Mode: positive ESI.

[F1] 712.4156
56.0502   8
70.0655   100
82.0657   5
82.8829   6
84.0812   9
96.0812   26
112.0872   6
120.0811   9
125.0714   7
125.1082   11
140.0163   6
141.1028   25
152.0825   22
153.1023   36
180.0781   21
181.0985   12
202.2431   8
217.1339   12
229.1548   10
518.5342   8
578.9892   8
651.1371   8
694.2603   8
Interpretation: Ion formula probably C33H56N7O10+. What was isolated is the M+2 isotope of that ion. (p = 0.72). Retention time: 5.7 min.

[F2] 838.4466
70.0655   100 C4H8N+
86.0174   5
120.0807   6 C8H10N+
127.0869   9 C6H11N2O+
155.0814   20 C7H11N2O2+
160.8765   4
183.1497   14 C10H19N2O+
213.0878   7
217.1340   13 C13H17N2O+
230.1138   11 C9H16N3O4+
245.1285   5 C14H17N2O2+
252.1344   6 C12H18N3O3+
264.8682   5
337.2235   5
385.1744   5 C17H21N8O3+
756.0344   5
823.8015   5
Interpretation: Tentatively CCC(C)C(NC(=O)C1CCCN1C(=O)CNC(=O)C1CCCN1C(=O)C(Cc1ccccc1)NC(=O)C1CCCN1)C(=O)N1CCCC1C(=O)NC(CC(N)=O)C(=O)O or a related isomer (C41H59N9O10, [M+H]+). Class: Peptidomimetics. (p = 0.51). Retention time: 5.7 min.
Possible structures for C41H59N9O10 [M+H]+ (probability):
  CCC(C)C(NC(=O)C1CCCN1C(=O)CNC(=O)C1CCCN1C(=O)C(Cc1ccccc1)NC(=O)C1CCCN1)C(=O)N1CCCC1C(=O)NC(CC(N)=O)C(=O)O, p=0.42
  CC(C)CC(NC(=O)C1CCCN1C(=O)CNC(=O)C1CCCN1C(=O)C(Cc1ccccc1)NC(=O)C1CCCN1)C(=O)N1CCCC1C(=O)NC(CC(N)=O)C(=O)O (in silico), p=0.03
  something else, p=0.55

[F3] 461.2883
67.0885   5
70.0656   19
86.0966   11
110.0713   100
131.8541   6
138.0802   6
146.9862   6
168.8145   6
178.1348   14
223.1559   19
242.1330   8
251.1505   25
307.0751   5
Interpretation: Small ions: 110.0713 C5H8N3+, 86.0966 C5H12N+, 70.0656 C4H8N+. Retention time: 5.7 min.

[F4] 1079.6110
69.0703   7 C5H9+
70.0656   100 C4H8N+
86.0966   67 C5H12N+
98.0601   21 C5H8NO+
126.0554   12 C6H8NO2+
138.0915   4 C8H12NO+
141.1028   5 C7H13N2O+
155.1180   14 C8H15N2O+
162.8799   4
167.1189   7 C9H15N2O+
183.1131   8 C9H15N2O2+
183.1492   15 C10H19N2O+
195.1134   5 C10H15N2O2+
200.1394   44 C9H18N3O2+
211.1446   7 C11H19N2O2+
215.1397   17 C10H19N2O3+
228.1342   11 C10H18N3O3+
260.9681   4
308.1978   12 C16H26N3O3+
325.1880   5
374.7923   5
392.8154   4
839.0887   5
Interpretation: Tentatively CCC(C)C(NC(=O)C(N)CC(N)=O)C(=O)N1CCCC1C(=O)N1CCCC1C(=O)NC(CC(C)C)C(=O)NC(C(=O)NC(CCC(N)=O)C(=O)NC(C(=O)N1CCCC1C(=O)NC(C(=O)O)C(C)C)C(C)O)C(C)O or a related isomer (C49H82N12O15, [M+H]+). (p = 0.52). Retention time: 5.7 min.
Possible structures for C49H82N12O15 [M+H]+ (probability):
  CCC(C)C(NC(=O)C(N)CC(N)=O)C(=O)N1CCCC1C(=O)N1CCCC1C(=O)NC(CC(C)C)C(=O)NC(C(=O)NC(CCC(N)=O)C(=O)NC(C(=O)N1CCCC1C(=O)NC(C(=O)O)C(C)C)C(C)O)C(C)O, p=0.25
  something else, p=0.75

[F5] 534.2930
70.0655   100 C4H8N+
75.0556   5 C2H7N2O+
86.0968   11 C5H12N+
134.1583   4
143.1181   21 C7H15N2O+
171.1133   14 C8H15N2O2+
201.8242   4
203.8273   6
241.7850   4
310.3636   5
480.3886   6
Interpretation: C26H40N5O7+; most likely C26H39N5O7 as [M+H]+. No structure assigned. Class: Polypeptides. A better scan would help confirm this. (p = 0.93). Retention time: 5.8 min.

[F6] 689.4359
70.0655   54 C4H8N+
83.0606   5 C4H7N2+
86.0966   11 C5H12N+
93.0448   6 C5H5N2+
110.0714   100 C5H8N3+
178.1338   20 C10H16N3+
183.1496   12 C10H19N2O+
206.1287   7 C11H16N3O+
223.1555   27 C11H19N4O+
229.1550   58 C11H21N2O3+
251.1508   30 C12H19N4O2+
672.3358   4
Interpretation: C34H57N8O7+; most likely C34H56N8O7 as [M+H]+. No structure assigned. A better scan would help confirm this. (p = 0.86). Retention time: 5.8 min.
Possible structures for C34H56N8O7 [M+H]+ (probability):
  CC(C)CC(NC(=O)C1CCCN1C(=O)C(CC(C)C)NC(=O)C1CCCN1C(=O)C(CC(C)C)NC(=O)C(N)Cc1cnc[nH]1)C(=O)O, p=0.25
  CC(C)CC(N)C(=O)NC(Cc1cnc[nH]1)C(=O)NC(CC(C)C)C(=O)N1CCCC1C(=O)NC(CC(C)C)C(=O)N1CCCC1C(=O)O, p=0.03
  something else, p=0.72

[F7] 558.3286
55.0548   5 C4H7+
70.0655   100 C4H8N+
72.0811   39 C4H10N+
98.0604   7 C5H8NO+
126.0553   5 C6H8NO2+
136.0759   13 C8H10NO+
171.1496   16 C9H19N2O+
263.1391   22 C14H19N2O3+
360.1924   14 C19H26N3O4+
Interpretation: [M+H]+ of C29H43N5O6; probably CC(C)C(N)C(=O)NC(C(=O)N1CCCC1C(=O)N1CCCC1C(=O)NC(Cc1ccccc1)C(=O)O)C(C)C or a near isomer. Class: Polypeptides. (p = 0.77). Retention time: 5.8 min.
Possible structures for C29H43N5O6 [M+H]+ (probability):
  CC(C)C(N)C(=O)NC(C(=O)N1CCCC1C(=O)N1CCCC1C(=O)NC(Cc1ccccc1)C(=O)O)C(C)C, p=0.77
  something else, p=0.23

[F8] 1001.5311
70.0655   38 C4H8N+
72.0811   15 C4H10N+
84.0446   9 C4H6NO+
91.0543   5 C7H7+
119.0491   7 C8H7O+
127.0866   5 C6H11N2O+
136.0758   100 C8H10NO+
169.1335   21 C9H17N2O+
181.0974   18 C9H13N2O2+
197.1290   9 C10H17N2O2+
215.1391   12 C10H19N2O3+
275.1031   7 C14H15N2O4+
292.1289   12 C14H18N3O4+
Interpretation: [M+H]+ of C47H72N10O14; probably CC(C)CC(NC(=O)C(NC(=O)C1CCCN1C(=O)C(CCC(=O)O)NC(=O)C(CCC(N)=O)NC(=O)C(N)Cc1ccc(O)cc1)C(C)C)C(=O)NCC(=O)N1CCCC1C(=O)NC(C(=O)O)C(C)C or a near isomer. Class: Carboxylic acids and derivatives. (p = 0.73). Retention time: 5.9 min.
Possible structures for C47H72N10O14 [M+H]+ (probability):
  CC(C)CC(NC(=O)C(NC(=O)C1CCCN1C(=O)C(CCC(=O)O)NC(=O)C(CCC(N)=O)NC(=O)C(N)Cc1ccc(O)cc1)C(C)C)C(=O)NCC(=O)N1CCCC1C(=O)NC(C(=O)O)C(C)C, p=0.73
  something else, p=0.27

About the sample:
Mass spectrometer: Q Exactive
Preparation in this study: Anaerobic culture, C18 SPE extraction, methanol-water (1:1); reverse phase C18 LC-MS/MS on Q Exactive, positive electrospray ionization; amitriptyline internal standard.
Extract: C18 SPE, methanol-water (1:1)
Treatment: no food extract (control)
Method: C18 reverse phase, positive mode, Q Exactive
Time: 72 h
Medium: PSB
Run type: medium control
Study: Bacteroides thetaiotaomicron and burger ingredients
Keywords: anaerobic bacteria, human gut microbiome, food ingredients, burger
